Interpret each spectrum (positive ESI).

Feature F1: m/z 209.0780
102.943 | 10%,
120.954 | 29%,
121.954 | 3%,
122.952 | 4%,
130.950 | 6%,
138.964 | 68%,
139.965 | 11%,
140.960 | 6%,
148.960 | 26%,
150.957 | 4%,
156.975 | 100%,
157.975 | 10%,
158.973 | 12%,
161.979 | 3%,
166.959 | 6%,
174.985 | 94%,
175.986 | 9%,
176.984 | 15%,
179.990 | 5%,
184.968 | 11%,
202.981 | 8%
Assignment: Likely inorganic or metal-containing ion. Confidence 0.80. Retention time: 0.2 min.

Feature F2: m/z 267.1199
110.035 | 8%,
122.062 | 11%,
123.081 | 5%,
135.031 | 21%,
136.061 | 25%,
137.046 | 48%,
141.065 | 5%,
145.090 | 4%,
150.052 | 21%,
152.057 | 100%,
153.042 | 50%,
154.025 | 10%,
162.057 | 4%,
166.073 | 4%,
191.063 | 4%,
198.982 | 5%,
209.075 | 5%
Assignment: Ion C10H15N6O3+, likely [M+H]+ of C10H14N6O3; structure open. Confidence 0.76. Retention time: 0.4 min.
Assigned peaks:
m/z 166.073 C6H8N5O+ loss of C4H7NO2
m/z 154.025 C5H4N3O3+ loss of C5H11N3
m/z 152.057 C5H6N5O+ loss of C5H9NO2
m/z 136.061 C5H6N5+ loss of C5H9NO3
m/z 135.031 C5H3N4O+ loss of C5H12N2O2
m/z 110.035 C4H4N3O+ loss of C6H11N3O2

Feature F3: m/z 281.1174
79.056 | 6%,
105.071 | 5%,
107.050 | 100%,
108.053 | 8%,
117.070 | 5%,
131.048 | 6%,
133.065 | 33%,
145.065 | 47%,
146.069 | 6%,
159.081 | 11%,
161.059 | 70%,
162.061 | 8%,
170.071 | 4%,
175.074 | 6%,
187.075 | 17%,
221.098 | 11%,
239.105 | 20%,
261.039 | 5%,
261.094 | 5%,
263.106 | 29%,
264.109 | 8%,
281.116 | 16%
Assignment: The ion is C18H17O3+. Confidence 1.00. Retention time: 3.6 min.
Candidates, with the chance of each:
Enterolactone, O=C1OCC(Cc2cccc(O)c2)C1Cc1cccc(O)c1 as [M+H-H2O]+, p=24%
O=CC(=Cc1ccc(O)cc1)CC=Cc1ccc(O)cc1 as [M+H]+, p=9%
other, p=67%
Assigned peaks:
m/z 281.116 precursor
m/z 263.106 C18H15O2+ loss of H2O
m/z 187.075 C12H11O2+ loss of C6H6O
m/z 161.059 C10H9O2+ loss of C8H8O
m/z 159.081 C11H11O+ loss of C7H6O2
m/z 145.065 C10H9O+ loss of C8H8O2
m/z 133.065 C9H9O+ loss of C9H8O2
m/z 131.048 C9H7O+ loss of C9H10O2
m/z 117.070 C9H9+ loss of C9H8O3
m/z 107.050 C7H7O+ loss of C11H10O2
m/z 105.071 C8H9+ loss of C10H8O3

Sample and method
Organism or sample type: Ceratotherium simum simum
MS platform: maXis
Preparation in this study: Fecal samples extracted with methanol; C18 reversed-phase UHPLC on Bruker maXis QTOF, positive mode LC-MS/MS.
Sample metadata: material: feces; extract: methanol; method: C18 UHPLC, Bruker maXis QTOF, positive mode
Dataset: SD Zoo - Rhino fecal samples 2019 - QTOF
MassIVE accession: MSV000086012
